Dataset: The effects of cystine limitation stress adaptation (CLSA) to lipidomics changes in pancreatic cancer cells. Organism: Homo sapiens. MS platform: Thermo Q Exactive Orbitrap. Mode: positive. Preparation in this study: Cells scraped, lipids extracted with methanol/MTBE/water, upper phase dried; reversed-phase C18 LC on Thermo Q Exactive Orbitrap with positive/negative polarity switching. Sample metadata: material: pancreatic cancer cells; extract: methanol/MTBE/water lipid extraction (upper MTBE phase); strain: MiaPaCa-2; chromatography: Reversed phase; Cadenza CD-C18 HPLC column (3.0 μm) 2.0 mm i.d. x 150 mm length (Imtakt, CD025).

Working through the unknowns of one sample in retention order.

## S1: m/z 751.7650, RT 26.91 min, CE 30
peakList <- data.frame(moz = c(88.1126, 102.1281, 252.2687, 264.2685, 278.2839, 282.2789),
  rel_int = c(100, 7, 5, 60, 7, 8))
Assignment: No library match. Ranked ion formulas (unconfirmed): C48H99N2O3+ (100% of fragment height). Top candidate: [M+H]+ of C48H98N2O3. Under C48H99N2O3+: main product ions: 282.2789 C18H36NO+, 278.2839 C19H36N+, 264.2685 C18H34N+, 252.2687 C17H34N+, 102.1281 C6H16N+, 88.1126 C5H14N+.

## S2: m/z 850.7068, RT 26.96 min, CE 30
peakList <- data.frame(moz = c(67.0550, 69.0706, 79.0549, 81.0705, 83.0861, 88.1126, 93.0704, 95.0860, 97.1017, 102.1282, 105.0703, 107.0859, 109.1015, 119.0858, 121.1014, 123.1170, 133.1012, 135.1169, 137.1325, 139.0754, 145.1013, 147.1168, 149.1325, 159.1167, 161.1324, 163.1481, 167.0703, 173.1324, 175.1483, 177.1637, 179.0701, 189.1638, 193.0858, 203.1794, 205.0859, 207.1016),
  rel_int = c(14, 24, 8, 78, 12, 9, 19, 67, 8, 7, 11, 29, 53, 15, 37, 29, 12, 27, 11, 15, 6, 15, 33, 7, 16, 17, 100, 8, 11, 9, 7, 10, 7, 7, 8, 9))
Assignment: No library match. No confident formula. By mass alone: 173.1324 C13H17+, 163.1481 C12H19+, 161.1324 C12H17+, 159.1167 C12H15+, 149.1325 C11H17+, 147.1168 C11H15+, 145.1013 C11H13+, 137.1325 C10H17+, 135.1169 C10H15+, 133.1012 C10H13+, 123.1170 C9H15+, 121.1014 C9H13+, 119.0858 C9H11+, 109.1015 C8H13+, 107.0859 C8H11+, 105.0703 C8H9+, 102.1282 C6H16N+, 97.1017 C7H13+, 95.0860 C7H11+, 93.0704 C7H9+, 88.1126 C5H14N+, 83.0861 C6H11+, 81.0705 C6H9+, 79.0549 C6H7+, 69.0706 C5H9+, 67.0550 C5H7+.

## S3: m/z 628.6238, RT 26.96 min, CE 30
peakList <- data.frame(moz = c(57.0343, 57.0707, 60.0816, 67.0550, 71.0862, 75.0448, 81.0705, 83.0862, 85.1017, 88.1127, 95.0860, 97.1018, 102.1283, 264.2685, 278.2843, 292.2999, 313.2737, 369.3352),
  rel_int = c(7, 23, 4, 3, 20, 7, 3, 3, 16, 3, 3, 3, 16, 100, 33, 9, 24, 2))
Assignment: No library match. Ranked ion formulas (unconfirmed): C39H82NO4+ (88% of fragment height). Under C39H82NO4+: assigned ions: 313.2737 C19H37O3+, 292.2999 C20H38N+, 278.2843 C19H36N+, 264.2685 C18H34N+, 85.1017 C6H13+, 75.0448 C3H7O2+, 71.0862 C5H11+, 57.0707 C4H9+, 57.0343 C3H5O+.

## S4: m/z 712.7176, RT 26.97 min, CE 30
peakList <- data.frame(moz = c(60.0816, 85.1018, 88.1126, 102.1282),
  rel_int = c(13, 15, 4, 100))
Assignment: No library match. Ranked ion formulas (unconfirmed): C45H94NO4+ (95% of fragment height). By mass alone: 102.1282 C6H16N+, 85.1018 C6H13+, 60.0816 C3H10N+.

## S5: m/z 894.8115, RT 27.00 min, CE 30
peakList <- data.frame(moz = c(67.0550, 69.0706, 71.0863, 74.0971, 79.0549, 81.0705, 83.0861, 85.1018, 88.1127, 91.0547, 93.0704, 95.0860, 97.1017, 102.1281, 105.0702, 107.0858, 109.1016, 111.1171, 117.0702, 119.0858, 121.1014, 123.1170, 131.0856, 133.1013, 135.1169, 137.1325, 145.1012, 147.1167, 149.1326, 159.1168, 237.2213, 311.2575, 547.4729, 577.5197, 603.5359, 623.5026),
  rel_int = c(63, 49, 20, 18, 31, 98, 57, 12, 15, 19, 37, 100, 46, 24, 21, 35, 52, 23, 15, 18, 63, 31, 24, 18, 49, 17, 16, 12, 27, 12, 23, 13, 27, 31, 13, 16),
  ann = c("C5H7+", "C5H9+", "C5H11+", NA, "C6H7+", "C6H9+", "C6H11+", "C6H13+", NA, "C7H7+", "C7H9+", "C7H11+", "C7H13+", NA, "C8H9+", "C8H11+", "C8H13+", "C8H15+", "C9H9+", "C9H11+", "C9H13+", "C9H15+", "C10H11+", "C10H13+", "C10H15+", "C10H17+", "C11H13+", "C11H15+", "C11H17+", "C12H15+", "C16H29O+", "C19H35O3+", NA, "C37H69O4+", NA, NA))
Assignment: Tentative composition C55H108NO7+. Estimated probability 0.59. The spectrum may be mixed.

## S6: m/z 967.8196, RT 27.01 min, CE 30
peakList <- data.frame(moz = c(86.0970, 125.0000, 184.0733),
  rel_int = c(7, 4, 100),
  ann = c("C5H12N+", NA, "C5H15NO4P+"))
Assignment: Tentative composition C57H112N2O7P+. Estimated probability 0.60.

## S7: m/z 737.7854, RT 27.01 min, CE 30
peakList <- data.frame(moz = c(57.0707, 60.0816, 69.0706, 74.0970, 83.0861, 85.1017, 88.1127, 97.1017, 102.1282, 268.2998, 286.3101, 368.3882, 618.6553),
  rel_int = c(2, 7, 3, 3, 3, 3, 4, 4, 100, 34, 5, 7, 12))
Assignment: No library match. Ranked ion formulas (unconfirmed): C48H101N2O2+ (87% of fragment height). By mass alone: 102.1282 C6H16N+, 60.0816 C3H10N+.

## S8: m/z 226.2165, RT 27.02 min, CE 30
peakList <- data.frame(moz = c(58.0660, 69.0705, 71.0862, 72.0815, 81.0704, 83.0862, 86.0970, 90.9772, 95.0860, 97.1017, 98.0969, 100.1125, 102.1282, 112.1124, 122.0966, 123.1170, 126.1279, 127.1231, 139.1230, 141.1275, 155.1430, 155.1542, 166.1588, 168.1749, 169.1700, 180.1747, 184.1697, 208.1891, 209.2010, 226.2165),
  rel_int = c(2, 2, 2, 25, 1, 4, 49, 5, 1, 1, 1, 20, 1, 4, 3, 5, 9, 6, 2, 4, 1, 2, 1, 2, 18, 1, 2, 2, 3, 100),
  ann = c("C3H8N+", "C5H9+", NA, "C4H10N+", NA, "C6H11+", "C5H12N+", NA, NA, NA, NA, "C6H14N+", NA, "C7H14N+", "C8H12N+", "C9H15+", "C8H16N+", NA, NA, "C9H17O+", NA, NA, NA, "C11H22N+", NA, NA, "C11H22NO+", NA, NA, "precursor"))
Assignment: C14H28NO+; most likely C14H27NO as [M+H]+. No structure assigned. Estimated probability 0.73.

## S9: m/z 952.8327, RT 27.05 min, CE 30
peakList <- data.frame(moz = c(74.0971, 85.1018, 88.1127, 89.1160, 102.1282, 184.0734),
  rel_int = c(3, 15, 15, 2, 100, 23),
  ann = c(NA, "C6H13+", NA, NA, NA, "C9H12O4+•"))
Assignment: Tentative composition C61H110NO6+. Estimated probability 0.69.

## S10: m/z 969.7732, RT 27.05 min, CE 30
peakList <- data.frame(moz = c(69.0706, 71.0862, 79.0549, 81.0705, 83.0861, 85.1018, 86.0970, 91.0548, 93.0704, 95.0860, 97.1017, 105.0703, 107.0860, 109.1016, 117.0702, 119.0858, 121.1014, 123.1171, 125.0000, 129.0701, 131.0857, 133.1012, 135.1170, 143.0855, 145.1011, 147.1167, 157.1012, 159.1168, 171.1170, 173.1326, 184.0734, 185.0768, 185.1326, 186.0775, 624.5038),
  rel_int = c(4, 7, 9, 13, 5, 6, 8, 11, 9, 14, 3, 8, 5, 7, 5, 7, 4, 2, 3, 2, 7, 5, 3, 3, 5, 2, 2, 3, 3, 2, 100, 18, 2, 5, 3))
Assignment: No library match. No confident formula. By mass alone: 131.0857 C10H11+, 119.0858 C9H11+, 117.0702 C9H9+, 109.1016 C8H13+, 105.0703 C8H9+, 95.0860 C7H11+, 93.0704 C7H9+, 91.0548 C7H7+, 86.0970 C5H12N+, 85.1018 C6H13+, 81.0705 C6H9+, 79.0549 C6H7+, 71.0862 C5H11+.

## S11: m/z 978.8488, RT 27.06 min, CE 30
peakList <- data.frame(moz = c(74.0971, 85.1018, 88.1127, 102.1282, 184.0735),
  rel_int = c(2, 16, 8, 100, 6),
  ann = c(NA, "C6H13+", NA, NA, NA))
Assignment: Tentative composition C63H112NO6+. Estimated probability 0.84.

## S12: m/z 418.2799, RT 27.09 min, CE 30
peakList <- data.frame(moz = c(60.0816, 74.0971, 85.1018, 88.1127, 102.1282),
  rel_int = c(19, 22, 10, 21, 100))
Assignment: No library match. Ranked ion formulas (unconfirmed): C21H40NO7+ (92% of fragment height). Under C21H40NO7+: peaks explained: 102.1282 C6H16N+, 88.1127 C5H14N+, 85.1018 C6H13+, 74.0971 C4H12N+, 60.0816 C3H10N+.

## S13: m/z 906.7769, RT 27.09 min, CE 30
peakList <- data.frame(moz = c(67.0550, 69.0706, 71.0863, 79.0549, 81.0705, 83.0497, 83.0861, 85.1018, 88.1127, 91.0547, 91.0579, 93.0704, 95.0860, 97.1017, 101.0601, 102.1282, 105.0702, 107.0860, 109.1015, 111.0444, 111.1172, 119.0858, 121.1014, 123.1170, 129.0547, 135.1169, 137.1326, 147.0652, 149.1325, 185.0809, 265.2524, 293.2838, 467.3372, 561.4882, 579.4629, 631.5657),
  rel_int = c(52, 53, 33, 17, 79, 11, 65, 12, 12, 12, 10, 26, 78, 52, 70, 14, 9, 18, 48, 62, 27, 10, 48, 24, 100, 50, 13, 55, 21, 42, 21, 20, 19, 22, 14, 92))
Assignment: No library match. No confident formula. By mass alone: 149.1325 C11H17+, 137.1326 C10H17+, 135.1169 C10H15+, 129.0547 C6H9O3+, 123.1170 C9H15+, 121.1014 C9H13+, 119.0858 C9H11+, 111.1172 C8H15+, 111.0444 C6H7O2+, 109.1015 C8H13+, 107.0860 C8H11+, 105.0702 C8H9+, 102.1282 C6H16N+, 101.0601 C5H9O2+, 97.1017 C7H13+, 95.0860 C7H11+, 93.0704 C7H9+, 91.0547 C7H7+, 88.1127 C5H14N+, 85.1018 C6H13+, 83.0861 C6H11+, 83.0497 C5H7O+, 81.0705 C6H9+, 79.0549 C6H7+, 71.0863 C5H11+, 69.0706 C5H9+, 67.0550 C5H7+.

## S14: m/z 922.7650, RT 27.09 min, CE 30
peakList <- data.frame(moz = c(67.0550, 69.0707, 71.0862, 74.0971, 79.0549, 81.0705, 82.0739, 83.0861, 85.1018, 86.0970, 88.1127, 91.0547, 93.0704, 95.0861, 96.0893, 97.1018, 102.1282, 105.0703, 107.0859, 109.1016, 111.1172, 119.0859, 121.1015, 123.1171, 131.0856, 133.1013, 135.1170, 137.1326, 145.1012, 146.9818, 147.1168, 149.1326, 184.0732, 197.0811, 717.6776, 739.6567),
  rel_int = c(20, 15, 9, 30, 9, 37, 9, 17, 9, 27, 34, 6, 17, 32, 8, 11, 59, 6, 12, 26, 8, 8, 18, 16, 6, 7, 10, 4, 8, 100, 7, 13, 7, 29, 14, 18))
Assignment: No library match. No confident formula. By mass alone: 149.1326 C11H17+, 147.1168 C11H15+, 145.1012 C11H13+, 135.1170 C10H15+, 133.1013 C10H13+, 131.0856 C10H11+, 123.1171 C9H15+, 121.1015 C9H13+, 119.0859 C9H11+, 111.1172 C8H15+, 109.1016 C8H13+, 107.0859 C8H11+, 105.0703 C8H9+, 102.1282 C6H16N+, 97.1018 C7H13+, 95.0861 C7H11+, 93.0704 C7H9+, 91.0547 C7H7+, 88.1127 C5H14N+, 86.0970 C5H12N+, 85.1018 C6H13+, 83.0861 C6H11+, 81.0705 C6H9+, 79.0549 C6H7+, 74.0971 C4H12N+, 71.0862 C5H11+, 69.0707 C5H9+, 67.0550 C5H7+.

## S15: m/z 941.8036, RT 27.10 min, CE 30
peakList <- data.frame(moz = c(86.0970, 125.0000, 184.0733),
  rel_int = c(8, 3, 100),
  ann = c("C5H12N+", NA, "C5H15NO4P+"))
Assignment: Tentative composition C55H110N2O7P+. Estimated probability 0.72.

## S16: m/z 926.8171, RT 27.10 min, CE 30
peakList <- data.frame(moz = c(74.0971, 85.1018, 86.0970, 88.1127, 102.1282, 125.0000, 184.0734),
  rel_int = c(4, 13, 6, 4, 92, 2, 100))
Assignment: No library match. No confident formula. By mass alone: 102.1282 C6H16N+, 86.0970 C5H12N+, 85.1018 C6H13+.
